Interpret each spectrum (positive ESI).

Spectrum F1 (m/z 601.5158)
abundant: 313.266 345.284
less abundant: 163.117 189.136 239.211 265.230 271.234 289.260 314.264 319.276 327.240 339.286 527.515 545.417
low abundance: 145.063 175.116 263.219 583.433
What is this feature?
Ion formula probably C39H69O4+. A better scan would help confirm this. Much of the strong signal is not assigned to this ion. Retention time: 25.4 min.

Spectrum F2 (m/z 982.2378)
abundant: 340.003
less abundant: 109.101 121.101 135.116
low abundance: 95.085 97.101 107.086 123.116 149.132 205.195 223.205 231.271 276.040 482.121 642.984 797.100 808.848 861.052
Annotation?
Low-mass fragments fit 149.132 C11H17+, 135.116 C10H15+, 123.116 C9H15+, 121.101 C9H13+, 109.101 C8H13+, 95.085 C7H11+. Retention time: 25.4 min.

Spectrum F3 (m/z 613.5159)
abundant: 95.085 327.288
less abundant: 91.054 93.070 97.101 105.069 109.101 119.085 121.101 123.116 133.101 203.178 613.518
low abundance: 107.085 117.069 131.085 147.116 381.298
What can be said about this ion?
Ion formula probably C40H69O4+. Retention time: 25.4 min.
Fragment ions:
  613.518 = precursor
  381.298 = C23H41O4+
  327.288 = C20H39O3+
  203.178 = C15H23+
  147.116 = C11H15+
  133.101 = C10H13+
  131.085 = C10H11+
  123.116 = C9H15+
  121.101 = C9H13+
  119.085 = C9H11+
  117.069 = C9H9+
  109.101 = C8H13+
  107.085 = C8H11+
  105.069 = C8H9+
  97.101 = C7H13+
  95.085 = C7H11+
  93.070 = C7H9+
  91.054 = C7H7+

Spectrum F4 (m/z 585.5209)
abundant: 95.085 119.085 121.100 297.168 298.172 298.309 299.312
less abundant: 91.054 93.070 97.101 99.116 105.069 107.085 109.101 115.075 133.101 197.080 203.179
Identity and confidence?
Low-mass fragments fit 133.101 C10H13+, 121.100 C9H13+, 119.085 C9H11+, 115.075 C6H11O2+, 109.101 C8H13+, 107.085 C8H11+, 105.069 C8H9+, 99.116 C7H15+, 97.101 C7H13+, 95.085 C7H11+, 93.070 C7H9+, 91.054 C7H7+. Possible markers: 91.054 (benzyl or tropylium). Retention time: 25.5 min.

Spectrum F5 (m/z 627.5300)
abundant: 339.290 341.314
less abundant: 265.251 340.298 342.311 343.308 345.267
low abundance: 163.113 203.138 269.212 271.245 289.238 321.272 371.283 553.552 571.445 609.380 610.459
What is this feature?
Composition C41H71O4+; not identified further. A better scan would help confirm this. Much of the strong signal is not assigned to this ion. Retention time: 25.5 min.

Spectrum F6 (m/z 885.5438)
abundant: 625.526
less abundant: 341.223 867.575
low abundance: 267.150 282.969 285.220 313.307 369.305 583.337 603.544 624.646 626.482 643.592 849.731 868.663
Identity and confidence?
Ion formula probably C47H82O13P+. Retention time: 25.5 min.

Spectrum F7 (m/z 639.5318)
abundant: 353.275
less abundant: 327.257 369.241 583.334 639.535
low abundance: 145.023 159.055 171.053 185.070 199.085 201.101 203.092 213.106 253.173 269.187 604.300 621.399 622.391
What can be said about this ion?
Composition C42H71O4+; not identified further. A better scan would help confirm this. Much of the strong signal is not assigned to this ion. Retention time: 25.6 min.

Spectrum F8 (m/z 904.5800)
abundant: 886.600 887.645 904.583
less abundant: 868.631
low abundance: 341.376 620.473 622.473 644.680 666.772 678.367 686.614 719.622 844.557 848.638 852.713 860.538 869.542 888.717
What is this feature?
Ion formula probably C47H85NO13P+. The selected precursor is its M+2 isotope peak. Retention time: 25.6 min.

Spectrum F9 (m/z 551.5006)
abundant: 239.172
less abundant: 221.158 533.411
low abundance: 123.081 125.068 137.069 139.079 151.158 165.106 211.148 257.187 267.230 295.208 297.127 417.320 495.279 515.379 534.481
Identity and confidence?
Composition C35H67O4+; not identified further. A better scan would help confirm this. Retention time: 25.6 min.

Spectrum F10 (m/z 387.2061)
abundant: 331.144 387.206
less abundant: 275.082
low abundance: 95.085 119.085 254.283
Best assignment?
Likely formula C24H31ClO2 ([M+H]+, ion C24H32ClO2+). A better scan would help confirm this. Retention time: 25.6 min.
Fragment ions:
  387.206 = precursor
  331.144 = C20H24ClO2+ loss of C4H8
  275.082 = C16H16ClO2+ loss of C8H16
Chance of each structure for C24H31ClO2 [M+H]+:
  CC(C)(C)C1=CC(=C2C=C(C(C)(C)C)C(=O)C(C(C)(C)C)=C2)C=C(Cl)C1=O, p=0.31
  something else, p=0.69

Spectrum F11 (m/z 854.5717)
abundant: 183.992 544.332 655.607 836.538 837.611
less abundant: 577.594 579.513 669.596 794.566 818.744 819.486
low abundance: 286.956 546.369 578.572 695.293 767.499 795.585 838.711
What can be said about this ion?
Ion formula probably C43H85NO13P+. A better scan would help confirm this. Retention time: 25.7 min.

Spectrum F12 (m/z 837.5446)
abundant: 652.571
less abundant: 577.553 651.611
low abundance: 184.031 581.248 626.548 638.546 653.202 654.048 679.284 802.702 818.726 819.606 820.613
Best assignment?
Ion formula probably C43H82O13P+. Another ion of the same compound would help confirm this. Retention time: 25.7 min.

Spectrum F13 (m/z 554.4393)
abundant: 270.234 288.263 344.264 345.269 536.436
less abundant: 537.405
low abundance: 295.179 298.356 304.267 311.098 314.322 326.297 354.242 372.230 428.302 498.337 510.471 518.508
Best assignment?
Ion formula probably C32H60NO6+. A better scan would help confirm this. Retention time: 25.8 min.

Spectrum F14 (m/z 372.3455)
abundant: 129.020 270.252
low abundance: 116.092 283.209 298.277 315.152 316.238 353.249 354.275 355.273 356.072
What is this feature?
Ion formula probably C22H46NO3+. A better scan would help confirm this. Much of the strong signal is not assigned to this ion. Retention time: 25.8 min.

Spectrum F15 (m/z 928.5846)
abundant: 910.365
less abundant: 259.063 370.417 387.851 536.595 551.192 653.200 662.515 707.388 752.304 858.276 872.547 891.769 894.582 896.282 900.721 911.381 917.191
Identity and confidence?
Ion formula probably C49H87NO13P+. A better scan would help confirm this. Much of the strong signal is not assigned to this ion. Retention time: 25.8 min.

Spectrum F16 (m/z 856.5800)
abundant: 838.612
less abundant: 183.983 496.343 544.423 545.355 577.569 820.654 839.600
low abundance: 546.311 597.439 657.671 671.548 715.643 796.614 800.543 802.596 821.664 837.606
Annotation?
Ion formula probably C43H85NO13P+. The selected precursor is its M+2 isotope peak. Retention time: 25.9 min.

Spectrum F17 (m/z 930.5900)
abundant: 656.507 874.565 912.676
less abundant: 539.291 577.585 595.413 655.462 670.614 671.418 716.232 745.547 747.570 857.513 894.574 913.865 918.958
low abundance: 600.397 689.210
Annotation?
Ion formula probably C49H87NO13P+. The selected precursor is its M+2 isotope peak. Retention time: 25.9 min.

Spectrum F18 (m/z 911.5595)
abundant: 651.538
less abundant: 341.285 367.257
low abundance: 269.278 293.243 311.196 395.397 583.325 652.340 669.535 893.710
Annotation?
Probably PI 40:6, C49H83O13P, as [M+H]+. Retention time: 25.9 min.
Fragment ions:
  651.538 = C36H75O9+

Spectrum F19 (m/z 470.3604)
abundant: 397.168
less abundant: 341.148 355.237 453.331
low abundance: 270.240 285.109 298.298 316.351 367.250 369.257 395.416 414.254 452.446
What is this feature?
Composition C30H48NO3+; not identified further. A better scan would help confirm this. Much of the strong signal is not assigned to this ion. Retention time: 25.9 min.

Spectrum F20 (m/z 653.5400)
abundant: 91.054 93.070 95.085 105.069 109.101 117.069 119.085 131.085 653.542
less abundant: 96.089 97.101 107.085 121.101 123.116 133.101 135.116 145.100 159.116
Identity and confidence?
Low-mass fragments fit 159.116 C12H15+, 145.100 C11H13+, 135.116 C10H15+, 133.101 C10H13+, 131.085 C10H11+, 123.116 C9H15+, 121.101 C9H13+, 119.085 C9H11+, 117.069 C9H9+, 109.101 C8H13+, 107.085 C8H11+, 105.069 C8H9+, 97.101 C7H13+, 95.085 C7H11+, 93.070 C7H9+, 91.054 C7H7+. Possible markers: 91.054 (benzyl or tropylium). Retention time: 25.9 min.

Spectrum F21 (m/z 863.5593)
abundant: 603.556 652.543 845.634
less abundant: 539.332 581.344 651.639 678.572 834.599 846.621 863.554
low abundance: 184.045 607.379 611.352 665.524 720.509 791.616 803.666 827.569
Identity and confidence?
Ion formula probably C45H84O13P+. A better scan would help confirm this. Retention time: 26.0 min.

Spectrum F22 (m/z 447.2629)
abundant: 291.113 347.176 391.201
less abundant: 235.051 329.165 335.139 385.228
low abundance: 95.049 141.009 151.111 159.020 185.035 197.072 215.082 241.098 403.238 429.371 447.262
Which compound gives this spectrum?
Ion formula probably C26H40O4P+. Retention time: 26.0 min.
Fragment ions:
  447.262 = precursor
  403.238 = C24H36O3P+ loss of C2H4O
  391.201 = C22H32O4P+ loss of C4H8
  347.176 = C20H28O3P+ loss of C6H12O
  335.139 = C18H24O4P+ loss of C8H16
  291.113 = C16H20O3P+ loss of C10H20O
  241.098 = C12H18O3P+
  235.051 = C12H12O3P+
  215.082 = C10H16O3P+
  185.035 = C8H10O3P+
  159.020 = C6H8O3P+
  151.111 = C10H15O+
  95.049 = C6H7O+

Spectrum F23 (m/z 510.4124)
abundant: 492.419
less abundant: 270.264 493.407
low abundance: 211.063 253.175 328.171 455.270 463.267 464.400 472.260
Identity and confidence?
Ion formula probably C30H56NO5+. A better scan would help confirm this. Much of the strong signal is not assigned to this ion. Retention time: 26.1 min.

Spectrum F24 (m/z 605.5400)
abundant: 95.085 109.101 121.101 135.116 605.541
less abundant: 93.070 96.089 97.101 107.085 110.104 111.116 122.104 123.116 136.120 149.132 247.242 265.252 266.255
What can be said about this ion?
Ion formula probably C39H71O4+. Retention time: 26.1 min.

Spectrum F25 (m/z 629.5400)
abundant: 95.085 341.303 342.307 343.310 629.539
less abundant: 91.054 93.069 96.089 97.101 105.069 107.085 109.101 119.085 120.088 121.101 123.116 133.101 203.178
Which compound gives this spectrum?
Low-mass fragments fit 133.101 C10H13+, 123.116 C9H15+, 121.101 C9H13+, 119.085 C9H11+, 109.101 C8H13+, 107.085 C8H11+, 105.069 C8H9+, 97.101 C7H13+, 95.085 C7H11+, 93.069 C7H9+, 91.054 C7H7+. Possible markers: 91.054 (benzyl or tropylium). Retention time: 26.1 min.

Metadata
Species: Homo sapiens
MS platform: LTQ Orbitrap Velos
Preparation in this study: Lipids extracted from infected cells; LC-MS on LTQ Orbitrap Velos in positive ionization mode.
Sample metadata: time: 24 h post-infection; material: cells; dose: MOI 5; treatment: mock infection; strain: 2B4; method: lipidomics, positive ionization, LTQ Orbitrap Velos
Title: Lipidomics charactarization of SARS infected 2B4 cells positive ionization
Tags: proteomics
Accession: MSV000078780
